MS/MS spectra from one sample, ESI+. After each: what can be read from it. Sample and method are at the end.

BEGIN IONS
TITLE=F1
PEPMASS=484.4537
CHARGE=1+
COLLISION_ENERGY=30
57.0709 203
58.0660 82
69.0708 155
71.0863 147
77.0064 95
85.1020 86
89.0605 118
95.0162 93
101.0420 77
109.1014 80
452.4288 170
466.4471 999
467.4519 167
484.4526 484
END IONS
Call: Mass differences fit H2O to 466.4471. Low-mass fragments fit 89.0605 C4H9O2+, 85.1020 C6H13+, 71.0863 C5H11+. Formula candidates: C30H62NOS+ 0.24. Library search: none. Retention 1056 s.

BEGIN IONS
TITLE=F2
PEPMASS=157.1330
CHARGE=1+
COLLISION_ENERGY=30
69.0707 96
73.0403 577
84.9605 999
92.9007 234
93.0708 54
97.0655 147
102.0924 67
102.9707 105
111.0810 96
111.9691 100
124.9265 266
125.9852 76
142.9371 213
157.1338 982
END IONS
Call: Best ion formula, uncertain: C8H17N2O+. This spectrum alone may not be enough to confirm it. Much of the strong signal is not assigned to this ion. Retention 1056 s.

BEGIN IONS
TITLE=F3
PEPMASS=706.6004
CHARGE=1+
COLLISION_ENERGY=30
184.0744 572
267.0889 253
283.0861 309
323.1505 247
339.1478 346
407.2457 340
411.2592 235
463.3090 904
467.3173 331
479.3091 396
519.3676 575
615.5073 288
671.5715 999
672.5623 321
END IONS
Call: Formula: undetermined. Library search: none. Retention 1076 s.

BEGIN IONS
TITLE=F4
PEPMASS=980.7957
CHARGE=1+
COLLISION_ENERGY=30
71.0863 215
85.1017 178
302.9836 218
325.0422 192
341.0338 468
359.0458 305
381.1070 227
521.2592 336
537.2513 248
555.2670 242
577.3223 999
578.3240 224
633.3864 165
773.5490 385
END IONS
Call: Low-mass fragments fit 85.1017 C6H13+, 71.0863 C5H11+. Formula: undetermined. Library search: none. Retention 1078 s.

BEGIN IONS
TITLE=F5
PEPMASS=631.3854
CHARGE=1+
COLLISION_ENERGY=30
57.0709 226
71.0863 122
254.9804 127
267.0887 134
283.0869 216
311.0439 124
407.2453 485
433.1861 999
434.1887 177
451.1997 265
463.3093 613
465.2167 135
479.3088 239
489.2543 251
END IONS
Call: Low-mass fragments fit 71.0863 C5H11+. Formula: undetermined. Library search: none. Retention 1080 s.

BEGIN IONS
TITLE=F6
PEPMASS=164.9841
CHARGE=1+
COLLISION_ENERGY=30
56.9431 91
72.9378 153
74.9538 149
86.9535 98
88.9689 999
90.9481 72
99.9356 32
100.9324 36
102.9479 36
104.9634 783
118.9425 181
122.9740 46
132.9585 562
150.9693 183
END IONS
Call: Reads as inorganic or metal-containing ion. Estimated probability 0.80. Retention 1081 s.

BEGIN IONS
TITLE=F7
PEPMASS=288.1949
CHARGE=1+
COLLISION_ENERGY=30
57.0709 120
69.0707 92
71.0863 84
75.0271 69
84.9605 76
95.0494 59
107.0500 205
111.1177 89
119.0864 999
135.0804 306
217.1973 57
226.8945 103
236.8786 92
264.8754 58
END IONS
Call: Peaks explained: 135.0804 C9H11O+, 119.0864 C9H11+, 107.0500 C7H7O+. C18H26NO2+; most likely C18H22O2 as [M+NH4]+. No structure assigned. Estimated probability 0.89. Retention 1119 s.
Possible structures for C18H22O2 [M+NH4]+ (probability): Dicumyl peroxide, CC(C)(OOC(C)(C)c1ccccc1)c1ccccc1 0.10; not listed 0.90

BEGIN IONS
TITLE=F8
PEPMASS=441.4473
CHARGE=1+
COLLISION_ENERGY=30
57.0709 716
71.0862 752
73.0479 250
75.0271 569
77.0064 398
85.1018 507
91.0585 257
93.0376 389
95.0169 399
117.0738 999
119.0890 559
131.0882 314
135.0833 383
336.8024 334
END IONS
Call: Low-mass fragments fit 85.1018 C6H13+, 71.0862 C5H11+. Formula: undetermined. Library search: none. Retention 1142 s.

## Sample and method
Organism: Homo sapiens
Instrument: Agilent 6545 QTOF
Sample: genotype: control (empty vector); extract: 80% methanol; strain: MDA-MB-231; material: breast cancer cells; chromatography: Reversed phase; Agilent InfityLab Poroshell 120 SB-C18 (100 x 2.1mm, 2.7um)
Title: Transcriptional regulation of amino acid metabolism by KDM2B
